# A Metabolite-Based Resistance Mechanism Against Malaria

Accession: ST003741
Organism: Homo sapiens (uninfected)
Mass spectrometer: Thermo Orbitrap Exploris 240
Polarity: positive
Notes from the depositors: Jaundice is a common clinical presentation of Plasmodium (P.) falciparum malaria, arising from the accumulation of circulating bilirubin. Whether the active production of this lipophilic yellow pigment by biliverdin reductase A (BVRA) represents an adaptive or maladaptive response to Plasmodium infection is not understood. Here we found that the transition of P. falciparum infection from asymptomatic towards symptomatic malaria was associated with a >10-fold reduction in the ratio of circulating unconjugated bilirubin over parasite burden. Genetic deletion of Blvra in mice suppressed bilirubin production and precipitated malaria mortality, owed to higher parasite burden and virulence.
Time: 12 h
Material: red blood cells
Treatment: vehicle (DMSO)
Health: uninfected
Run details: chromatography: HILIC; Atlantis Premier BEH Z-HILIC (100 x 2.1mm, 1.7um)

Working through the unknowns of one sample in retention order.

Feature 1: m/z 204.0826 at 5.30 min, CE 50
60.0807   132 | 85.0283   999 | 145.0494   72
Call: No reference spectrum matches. Ranked ion formulas (unconfirmed): C9H12F2NO2+ (score 0.11, explains 78%). The spectrum may be mixed.

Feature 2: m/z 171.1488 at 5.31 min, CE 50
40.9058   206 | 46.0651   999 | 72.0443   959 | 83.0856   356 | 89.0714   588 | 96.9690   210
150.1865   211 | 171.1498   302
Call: Likely 3-Cyclohexyl-1,1-dimethylurea, CN(C)C(=O)NC1CCCCC1 (C9H18N2O, [M+H]+). Class: Organic carbonic acids and derivatives. (p = 0.89).
Candidates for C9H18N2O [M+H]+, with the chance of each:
- 3-Cyclohexyl-1,1-dimethylurea, CN(C)C(=O)NC1CCCCC1 0.89
- other 0.11
Peak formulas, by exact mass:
- 171.1498 = C9H19N2O+ precursor
- 89.0714 = C3H9N2O+ (loss of C6H10)
- 83.0856 = C6H11+ from *C1CCCCC1
- 72.0443 = C3H6NO+ (loss of C6H13N)
- 46.0651 = C2H8N+

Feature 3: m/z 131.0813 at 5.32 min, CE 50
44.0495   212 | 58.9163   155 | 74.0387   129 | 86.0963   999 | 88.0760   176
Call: Composition C5H11N2O2+; not identified further. A better scan would help confirm this. The spectrum may be mixed.

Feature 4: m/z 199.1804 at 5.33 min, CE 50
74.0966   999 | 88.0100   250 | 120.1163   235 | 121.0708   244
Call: C11H23N2O+; most likely C11H22N2O as [M+H]+. No structure assigned. A better scan would help confirm this. (p = 0.78).
Candidates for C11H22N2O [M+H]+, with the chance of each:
- 3-cyclohexyl-1,1-diethylurea, CCN(CC)C(=O)NC1CCCCC1 0.35
- other 0.65
Peak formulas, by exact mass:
- 74.0966 = C4H12N+

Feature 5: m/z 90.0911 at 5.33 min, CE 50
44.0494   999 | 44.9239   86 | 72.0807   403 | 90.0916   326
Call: C4H12NO+; most likely C4H11NO as [M+H]+. No structure assigned. (p = 0.86) The spectrum may be mixed.
Candidates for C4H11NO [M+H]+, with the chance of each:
- Dimethylethanolamine, CN(C)CCO 0.41
- 2-(ethylamino)ethanol, CCNCCO 0.07
- other 0.52
Peak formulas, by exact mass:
- 90.0916 = C4H12NO+ precursor
- 72.0807 = C4H10N+ (loss of H2O)
- 44.0494 = C2H6N+ (loss of C2H6O)

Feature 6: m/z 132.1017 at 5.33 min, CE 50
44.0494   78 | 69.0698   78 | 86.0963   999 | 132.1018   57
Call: [M+H]+ of C6H13NO2; probably Leucine, CC(C)CC(N)C(=O)O or a near isomer. Class: Carboxylic acids and derivatives. (p = 0.83).
Candidates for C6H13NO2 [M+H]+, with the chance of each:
- Leucine, CC(C)CC(N)C(=O)O 0.83
- other 0.17
Peak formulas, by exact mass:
- 132.1018 = C6H14NO2+ precursor
- 86.0963 = C5H12N+ (loss of CH2O2)
- 69.0698 = C5H9+ (loss of CH5NO2)
- 44.0494 = C2H6N+ (loss of C4H8O2)

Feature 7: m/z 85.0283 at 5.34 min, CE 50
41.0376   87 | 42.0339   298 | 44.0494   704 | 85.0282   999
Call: Composition C4H5O2+; not identified further. A better scan would help confirm this. The spectrum may be mixed.

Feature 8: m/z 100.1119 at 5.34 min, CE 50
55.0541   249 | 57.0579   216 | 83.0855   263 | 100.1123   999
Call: C6H14N+; most likely C6H13N as [M+H]+. No structure assigned. (p = 0.79).
Candidates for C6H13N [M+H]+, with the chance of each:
- 1,2-dimethylcyclobutan-1-amine, CC1CCC1(C)N 0.28
- Cyclohexylamine, NC1CCCCC1 0.12
- 2-ethylbut-2-en-1-amine, CC=C(CC)CN 0.10
- other 0.50
Peak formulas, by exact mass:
- 100.1123 = C6H14N+ precursor
- 83.0855 = C6H11+ (loss of NH3)
- 55.0541 = C4H7+ (loss of C2H7N)

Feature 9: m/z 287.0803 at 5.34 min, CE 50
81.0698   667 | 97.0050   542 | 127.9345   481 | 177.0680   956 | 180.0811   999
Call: C9H21O6P2+; most likely C9H20O6P2 as [M+H]+. No structure assigned. (p = 0.73).
Candidates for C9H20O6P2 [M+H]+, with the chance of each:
- CCC1(COP(C)(=O)OC)COP(C)(=O)OC1 0.40
- other 0.60
Peak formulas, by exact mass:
- 177.0680 = C7H14O3P+
- 97.0050 = CH6O3P+
- 81.0698 = C6H9+

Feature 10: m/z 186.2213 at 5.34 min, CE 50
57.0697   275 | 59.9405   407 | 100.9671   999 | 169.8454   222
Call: Best ion formula, uncertain: C12H28N+. Some main peaks are unassigned, so the spectrum may be mixed. The spectrum may be mixed.

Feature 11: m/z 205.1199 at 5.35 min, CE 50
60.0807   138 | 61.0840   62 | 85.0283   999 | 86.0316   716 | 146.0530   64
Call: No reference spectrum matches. No confident formula. The spectrum may be mixed.

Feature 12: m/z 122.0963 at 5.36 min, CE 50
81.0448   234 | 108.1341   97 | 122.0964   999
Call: Best ion formula, uncertain: C8H12N+. A better scan would help confirm this. The spectrum may be mixed.

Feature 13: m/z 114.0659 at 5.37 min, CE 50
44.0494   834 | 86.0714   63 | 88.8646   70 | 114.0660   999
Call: C4H8N3O+; most likely C4H7N3O as [M+H]+. No structure assigned. (p = 0.83).
Candidates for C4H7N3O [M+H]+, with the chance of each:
- Creatinine, CN1CC(=O)NC1=N 0.37
- other 0.63
Peak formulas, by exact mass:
- 114.0660 = C4H8N3O+ precursor
- 86.0714 = C3H8N3+ (loss of CO)
- 44.0494 = C2H6N+ (loss of C2H2N2O)

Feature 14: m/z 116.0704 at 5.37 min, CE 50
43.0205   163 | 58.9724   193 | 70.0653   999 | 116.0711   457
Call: C5H10NO2+; most likely C5H9NO2 as [M+H]+. No structure assigned. Class: Carboxylic acids and derivatives. (p = 0.84).
Candidates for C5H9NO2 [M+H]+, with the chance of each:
- Proline, O=C(O)C1CCCN1 0.37
- other 0.63
Peak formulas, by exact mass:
- 116.0711 = C5H10NO2+ precursor
- 70.0653 = C4H8N+ (loss of CH2O2)

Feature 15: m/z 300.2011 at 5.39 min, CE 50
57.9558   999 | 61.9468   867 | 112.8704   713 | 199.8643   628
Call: Composition C12H30NO7+; not identified further. A better scan would help confirm this. Some main peaks are unassigned, so the spectrum may be mixed.
